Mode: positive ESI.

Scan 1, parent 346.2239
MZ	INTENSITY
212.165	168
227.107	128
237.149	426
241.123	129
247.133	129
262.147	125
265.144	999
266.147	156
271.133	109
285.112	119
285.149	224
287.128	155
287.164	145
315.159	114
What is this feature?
C17H32NO6+; most likely C17H28O6 as [M+NH4]+. No structure assigned. Retention 525 s.

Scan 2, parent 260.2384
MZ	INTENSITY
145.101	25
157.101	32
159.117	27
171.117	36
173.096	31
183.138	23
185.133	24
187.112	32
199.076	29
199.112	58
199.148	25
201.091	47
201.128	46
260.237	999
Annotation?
Ion formula probably C18H30N+. Retention 531 s.

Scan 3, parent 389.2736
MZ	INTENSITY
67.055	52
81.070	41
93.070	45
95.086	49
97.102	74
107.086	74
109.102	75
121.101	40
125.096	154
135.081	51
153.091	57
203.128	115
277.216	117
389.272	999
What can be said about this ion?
Candidate ion formulas, none certain: C21H41O4S+ 0.36. Fragments with one fitting formula: 121.101 C9H13+, 109.102 C8H13+, 107.086 C8H11+, 97.102 C7H13+, 95.086 C7H11+, 93.070 C7H9+, 81.070 C6H9+, 67.055 C5H7+. Retention 518 s.

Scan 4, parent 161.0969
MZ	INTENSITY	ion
79.055	33	C6H7+ (loss of C5H6O)
91.055	107	C7H7+ (loss of C4H6O)
93.070	27	C7H9+ (loss of C4H4O)
105.070	179	C8H9+ (loss of C3H4O)
107.086	38	C8H11+ (loss of C3H2O)
117.070	56	C9H9+ (loss of C2H4O)
119.086	135	C9H11+ (loss of C2H2O)
131.086	104	C10H11+ (loss of CH2O)
133.065	82	C9H9O+ (loss of C2H4)
133.101	212	C10H13+ (loss of CO)
143.086	74	C11H11+ (loss of H2O)
159.081	179
159.117	265
161.096	999	C11H13O+ (precursor)
What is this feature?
Composition C11H13O+; not identified further. Retention 528 s.

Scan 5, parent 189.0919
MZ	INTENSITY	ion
105.070	130	C8H9+ (loss of C4H4O2)
119.086	124	C9H11+ (loss of C3H2O2)
131.086	157	C10H11+ (loss of C2H2O2)
133.101	168	C10H13+ (loss of C2O2)
143.086	169	C11H11+ (loss of CH2O2)
145.101	192	C11H13+ (loss of CO2)
147.081	132	C10H11O+ (loss of C2H2O)
149.023	710
161.096	317	C11H13O+ (loss of CO)
171.117	167
187.076	128
187.112	336
187.148	183
189.091	999	C12H13O2+ (precursor)
Which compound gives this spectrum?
Composition C12H13O2+; not identified further. Retention 529 s.

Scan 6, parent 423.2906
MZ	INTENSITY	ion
240.232	999	C15H30NO+ (loss of C5H13NO4S)
241.236	145
423.289	125	C20H43N2O5S+ (precursor)
What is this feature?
Likely CCCCCCCCCCCC(=O)NCCC[N+](C)(C)CC(O)CS(=O)(=O)[O-] or a close isomer (C20H42N2O5S, [M+H]+). Class: Fatty Acyls. Retention 525 s.
Chance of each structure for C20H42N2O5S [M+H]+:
- CCCCCCCCCCCC(=O)NCCC[N+](C)(C)CC(O)CS(=O)(=O)[O-] (77%)
- something else (23%)

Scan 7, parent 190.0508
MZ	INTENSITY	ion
131.086	60
133.101	37
145.101	44
149.024	999	C8H5O3+ (loss of C2H3N)
150.027	78
161.096	49
Best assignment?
Ion formula probably C10H8NO3+. The call may need more than this one scan. Retention 525 s.

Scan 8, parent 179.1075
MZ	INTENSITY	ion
91.055	111	C7H7+ (loss of C4H8O2)
93.070	76	C7H9+ (loss of C4H6O2)
105.070	110	C8H9+ (loss of C3H6O2)
107.086	96	C8H11+ (loss of C3H4O2)
119.086	197	C9H11+ (loss of C2H4O2)
121.101	87	C9H13+ (loss of C2H2O2)
133.101	282	C10H13+ (loss of CH2O2)
149.023	319
150.027	174
151.112	89	C10H15O+ (loss of CO)
161.096	153	C11H13O+ (loss of H2O)
177.091	124
177.128	125
179.107	999	C11H15O2+ (precursor)
Identity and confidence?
C11H15O2+; most likely C11H14O2 as [M+H]+. No structure assigned. Retention 528 s.

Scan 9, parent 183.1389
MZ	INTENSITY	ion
81.071	577	C6H9+ (loss of C5H10O2)
85.029	744	C4H5O2+ (loss of C7H14)
95.050	257	C6H7O+ (loss of C5H12O)
95.086	583	C7H11+ (loss of C4H8O2)
109.065	340	C7H9O+ (loss of C4H10O)
113.964	999
121.102	291	C9H13+ (loss of C2H6O2)
123.081	400	C8H11O+ (loss of C3H8O)
141.959	436
155.086	314
165.128	339	C11H17O+ (loss of H2O)
181.102	266
181.122	481
183.138	882	C11H19O2+ (precursor)
Annotation?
C11H19O2+; most likely C11H18O2 as [M+H]+. No structure assigned. Retention 529 s.

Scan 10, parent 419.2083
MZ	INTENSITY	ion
255.137	220	C17H19O2+ (loss of C6H12O5)
267.138	229	C18H19O2+ (loss of C5H12O5)
288.290	512
299.128	257	C18H19O4+ (loss of C5H12O3)
313.143	213	C19H21O4+ (loss of C4H10O3)
327.123	232
327.160	251	C20H23O4+ (loss of C3H8O3)
341.176	244	C21H25O4+ (loss of C2H6O3)
359.185	215	C21H27O5+ (loss of C2H4O2)
387.143	307
387.180	252	C22H27O6+ (loss of CH4O)
401.196	234	C23H29O6+ (loss of H2O)
417.189	263
419.205	999	C23H31O7+ (precursor)
Which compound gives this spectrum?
Ion formula probably C23H31O7+. Retention 527 s.
Chance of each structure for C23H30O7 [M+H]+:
- caesalpinin F, COC(=O)C1c2ccoc2CC2C1CC(OC(C)=O)C1(O)C(C)(C)CCC(=O)C21C (4%)
- Picrasin B acetate, COC1=C(C)C2CC(=O)OC3CC4C(C)CC(OC(C)=O)C(=O)C4(C)C(C1=O)C32C (4%)
- COC(=O)C1(C)CCC(=O)C2(C)c3c(O)cc(C(C)C)cc3C(O)C(OC(C)=O)C12 (3%)
- something else (89%)

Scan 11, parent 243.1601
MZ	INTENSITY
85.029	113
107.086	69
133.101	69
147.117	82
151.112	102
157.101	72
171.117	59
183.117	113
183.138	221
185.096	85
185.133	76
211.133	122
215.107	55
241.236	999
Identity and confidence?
Ion formula probably C13H23O4+. Retention 530 s.

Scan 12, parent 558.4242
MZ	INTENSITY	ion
57.034	83	C3H5O+
59.050	999	C3H7O+
95.050	42	C6H7O+
115.076	58	C6H11O2+
117.091	466	C6H13O2+
119.086	39
135.080	52	C9H11O+
145.101	37
147.081	43	C10H11O+
151.075	42	C9H11O2+
167.070	38
175.133	217	C9H19O3+
207.102	41	C12H15O3+
233.175	90	C12H25O4+
Which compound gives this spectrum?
[M+NH4]+ of C27H56O10, probably PPG (9), CC(O)COC(C)COC(C)COC(C)COC(C)COC(C)COC(C)COC(C)COC(C)CO. Class: Organooxygen compounds. Retention 520 s.
Chance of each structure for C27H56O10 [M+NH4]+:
- PPG (9), CC(O)COC(C)COC(C)COC(C)COC(C)COC(C)COC(C)COC(C)COC(C)CO (88%)
- something else (12%)

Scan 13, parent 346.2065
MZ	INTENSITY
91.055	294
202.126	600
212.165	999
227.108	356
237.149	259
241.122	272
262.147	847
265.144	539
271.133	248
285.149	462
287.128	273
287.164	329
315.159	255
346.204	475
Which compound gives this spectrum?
Fragments with one fitting formula: 91.055 C7H7+. Retention 527 s.

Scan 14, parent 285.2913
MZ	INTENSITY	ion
225.128	38
227.107	36
240.232	999	C15H30NO+ (loss of C2H7N)
241.236	147
285.290	790	C17H37N2O+ (precursor)
What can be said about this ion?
Likely N-[3-(Dimethylamino)propyl]dodecanamide, CCCCCCCCCCCC(=O)NCCCN(C)C or a close isomer (C17H36N2O, [M+H]+). This scan alone may not settle the call. Retention 531 s.
Chance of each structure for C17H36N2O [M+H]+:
- N-[3-(Dimethylamino)propyl]dodecanamide, CCCCCCCCCCCC(=O)NCCCN(C)C (82%)
- something else (18%)

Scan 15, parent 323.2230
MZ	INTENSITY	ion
81.071	646	C6H9+
95.086	194	C7H11+
99.081	282	C6H11O+
107.086	219	C8H11+
109.065	694	C7H9O+
119.086	191	C9H11+
121.102	231	C9H13+
187.112	194
189.091	196
231.102	220
286.274	999
291.123	198
291.195	233	C18H27O3+ (loss of CH4O)
323.222	494	C19H31O4+ (precursor)
Annotation?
Composition C19H31O4+; not identified further. Retention 531 s.

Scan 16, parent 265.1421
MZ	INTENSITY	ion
95.086	32	C7H11+ (loss of C6H11NaO4)
133.101	31	C10H13+ (loss of C3H9NaO4)
145.101	36	C11H13+ (loss of C2H9NaO4)
147.081	32	C10H11O+ (loss of C3H11NaO3)
159.117	32	C12H15+ (loss of CH7NaO4)
177.091	31	C11H13O2+ (loss of C2H9NaO2)
187.112	32	C13H15O+ (loss of H7NaO3)
205.086	43
205.122	64	C13H17O2+ (loss of H5NaO2)
207.102	36
233.118	37
263.128	32
263.164	60
265.141	999	C13H22NaO4+ (precursor)
What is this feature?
Ion formula probably C13H22NaO4+. Retention 523 s.

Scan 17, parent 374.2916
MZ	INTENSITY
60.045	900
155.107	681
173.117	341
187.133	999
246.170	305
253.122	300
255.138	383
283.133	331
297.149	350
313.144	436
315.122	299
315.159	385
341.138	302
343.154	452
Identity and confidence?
Ion formula probably C20H40NO5+. Much of the strong signal is not assigned to this ion. Retention 519 s.

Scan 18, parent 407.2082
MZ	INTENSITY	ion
227.107	318	C15H15O2+ (loss of C7H16O5)
229.122	318	C15H17O2+ (loss of C7H14O5)
241.122	335	C16H17O2+ (loss of C6H14O5)
255.138	369	C17H19O2+ (loss of C5H12O5)
271.133	318	C17H19O3+ (loss of C5H12O4)
287.128	356	C17H19O4+ (loss of C5H12O3)
315.123	329
315.158	348	C19H23O4+ (loss of C3H8O3)
329.175	355	C20H25O4+ (loss of C2H6O3)
347.147	353
375.144	348
375.179	385	C21H27O6+ (loss of CH4O)
388.251	442
407.205	999	C22H31O7+ (precursor)
Which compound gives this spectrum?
Ion formula probably C22H31O7+. Retention 523 s.

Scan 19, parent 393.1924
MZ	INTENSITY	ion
107.086	281	C8H11+
173.096	343	C12H13O+
229.123	288	C15H17O2+ (loss of C6H12O5)
241.122	343	C16H17O2+ (loss of C5H12O5)
255.138	340	C17H19O2+ (loss of C4H10O5)
257.117	287	C16H17O3+ (loss of C5H12O4)
301.143	330	C18H21O4+ (loss of C3H8O3)
315.159	354	C19H23O4+ (loss of C2H6O3)
318.220	340
333.168	380
343.154	383	C20H23O5+ (loss of CH6O2)
361.164	420	C20H25O6+ (loss of CH4O)
375.179	296	C21H27O6+ (loss of H2O)
393.190	999	C21H29O7+ (precursor)
Identity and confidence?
Ion formula probably C21H29O7+. Retention 519 s.

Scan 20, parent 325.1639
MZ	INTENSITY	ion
81.071	35	C6H9+
107.086	26	C8H11+
109.065	30	C7H9O+
133.101	27	C10H13+ (loss of C5H13NaO6)
187.112	28	C13H15O+ (loss of C2H11NaO5)
215.107	27	C14H15O2+ (loss of CH11NaO4)
233.118	40	C14H17O3+ (loss of CH9NaO3)
237.128	26
265.122	36
267.138	32
293.138	31	C14H22NaO5+ (loss of CH4O)
323.164	31
323.184	51
325.162	999	C15H26NaO6+ (precursor)
What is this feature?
C15H26NaO6+; most likely C15H26O6 as [M+Na]+. No structure assigned. This ion alone may not settle the call. Retention 528 s.

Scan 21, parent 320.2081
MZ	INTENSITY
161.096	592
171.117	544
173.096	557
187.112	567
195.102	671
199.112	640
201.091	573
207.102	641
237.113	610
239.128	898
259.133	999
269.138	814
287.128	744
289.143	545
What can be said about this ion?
Composition C15H30NO6+; not identified further. This scan alone may not settle the call. Retention 532 s.

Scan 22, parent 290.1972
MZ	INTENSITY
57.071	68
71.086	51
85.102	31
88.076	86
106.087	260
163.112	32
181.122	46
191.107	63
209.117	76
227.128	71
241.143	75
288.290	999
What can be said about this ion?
Composition C14H28NO5+; not identified further. Much of the strong signal is not assigned to this ion. Retention 532 s.

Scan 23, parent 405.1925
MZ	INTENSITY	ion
119.086	173	C9H11+
225.128	179	C16H17O+ (loss of C6H12O6)
227.107	215	C15H15O2+ (loss of C7H14O5)
239.107	172	C16H15O2+ (loss of C6H14O5)
253.122	179	C17H17O2+ (loss of C5H12O5)
269.154	171	C18H21O2+ (loss of C4H8O5)
313.144	240	C19H21O4+ (loss of C3H8O3)
327.160	207	C20H23O4+ (loss of C2H6O3)
345.169	231	C20H25O5+ (loss of C2H4O2)
355.156	178	C21H23O5+ (loss of CH6O2)
373.164	244	C21H25O6+ (loss of CH4O)
403.173	198
403.211	189
405.189	999	C22H29O7+ (precursor)
Identity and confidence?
C22H29O7+; most likely C22H28O7 as [M+H]+. No structure assigned. Retention 523 s.
Chance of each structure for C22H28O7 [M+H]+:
- COC(=O)C1CC(OC)C(=O)C2C1(C)CCC1C(=O)OC(c3ccoc3)CC12C (8%)
- COC(=O)C1C2C3(C=CC(OC)C2(C)C(=O)O3)C2CCC3(OC)CC12CC31CO1 (4%)
- something else (88%)

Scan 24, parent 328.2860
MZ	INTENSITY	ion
95.086	151	C7H11+
100.113	964	C6H14N+
114.128	871	C7H16N+
140.107	280	C8H14NO+ (loss of C11H24O2)
158.118	999	C8H16NO2+ (loss of C11H22O)
176.128	502	C8H18NO3+ (loss of C11H20)
182.154	274	C11H20NO+ (loss of C8H18O2)
214.180	800	C12H24NO2+ (loss of C7H14O)
267.138	141
269.117	198
269.154	134
295.060	134
310.238	117
328.283	193	C19H38NO3+ (precursor)
What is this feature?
Ion formula probably C19H38NO3+. Retention 525 s.

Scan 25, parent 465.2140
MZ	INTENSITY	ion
83.050	206	C5H7O+
95.086	207	C7H11+
109.065	225	C7H9O+
119.086	204	C9H11+
123.081	204	C8H11O+
133.101	205	C10H13+
173.097	218	C12H13O+
269.117	240	C17H17O3+ (loss of C7H16O6)
355.154	206	C21H23O5+ (loss of C3H10O4)
373.165	241	C21H25O6+ (loss of C3H8O3)
433.186	259	C23H29O8+ (loss of CH4O)
463.194	486
463.230	238
465.210	999	C24H33O9+ (precursor)
What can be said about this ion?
Ion formula probably C24H33O9+. Retention 524 s.

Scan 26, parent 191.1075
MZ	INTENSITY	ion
105.070	157	C8H9+ (loss of C4H6O2)
119.086	158	C9H11+ (loss of C3H4O2)
131.086	569	C10H11+ (loss of C2H4O2)
133.101	448	C10H13+ (loss of C2H2O2)
145.101	171	C11H13+ (loss of CH2O2)
147.117	244	C11H15+ (loss of CO2)
149.023	164
149.096	199	C10H13O+ (loss of C2H2O)
159.081	185	C11H11O+ (loss of CH4O)
163.112	115	C11H15O+ (loss of CO)
165.128	855
189.091	232
189.128	332
191.107	999	C12H15O2+ (precursor)
What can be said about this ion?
Composition C12H15O2+; not identified further. Retention 519 s.

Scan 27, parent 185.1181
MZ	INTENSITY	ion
55.055	312	C4H7+ (loss of C6H10O3)
79.055	429	C6H7+ (loss of C4H10O3)
93.070	281	C7H9+ (loss of C3H8O3)
99.045	421	C5H7O2+ (loss of C5H10O)
107.086	762	C8H11+ (loss of C2H6O3)
115.039	360	C5H7O3+ (loss of C5H10)
125.096	352	C8H13O+ (loss of C2H4O2)
129.070	316
135.081	307	C9H11O+ (loss of CH6O2)
143.086	314
157.101	744
170.109	271
183.081	337
183.117	999
What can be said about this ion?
C10H17O3+; most likely C10H16O3 as [M+H]+. No structure assigned. Retention 518 s.

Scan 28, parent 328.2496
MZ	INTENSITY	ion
95.086	105	C7H11+
100.113	246	C6H14N+
114.128	340	C7H16N+
140.107	290	C8H14NO+ (loss of C10H20O3)
158.118	999	C8H16NO2+ (loss of C10H18O2)
176.128	557	C8H18NO3+ (loss of C10H16O)
182.154	153	C11H20NO+ (loss of C7H14O3)
214.180	494	C12H24NO2+ (loss of C6H10O2)
241.122	100
267.138	156
269.118	155
269.154	143
310.238	125	C18H32NO3+ (loss of H2O)
328.248	430	C18H34NO4+ (precursor)
What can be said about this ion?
Likely CC(C)CC1NC(=O)CCCCCCCC(C)OC(=O)CC1O or a close isomer (C18H33NO4, [M+H]+). Retention 526 s.

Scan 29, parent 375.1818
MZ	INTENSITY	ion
60.045	543
160.133	252
227.107	230	C15H15O2+ (loss of C6H12O4)
241.122	240	C16H17O2+ (loss of C5H10O4)
255.138	251	C17H19O2+ (loss of C4H8O4)
269.117	204	C17H17O3+ (loss of C4H10O3)
269.154	232	C18H21O2+ (loss of C3H6O4)
283.133	223	C18H19O3+ (loss of C3H8O3)
297.149	285	C19H21O3+ (loss of C2H6O3)
299.165	236	C19H23O3+ (loss of C2H4O3)
315.123	215	C18H19O5+ (loss of C3H8O)
315.159	392	C19H23O4+ (loss of C2H4O2)
343.154	359	C20H23O5+ (loss of CH4O)
375.180	999	C21H27O6+ (precursor)
Identity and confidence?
Ion formula probably C21H27O6+. Retention 524 s.

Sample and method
Listed for the study as a whole: Synechococcus, environmental samples
Instrument: Q Exactive HF-X
Preparation in this study: Solid-phase extracted (PPL) marine DOM samples; LC-MS/MS on Q Exactive HF-X, positive ionisation, MS2 acquisition.
Sample metadata: method: positive mode, MS2, Q Exactive HF-X
Title: DOM Interlab-LCMS 2021 - lab 18
MassIVE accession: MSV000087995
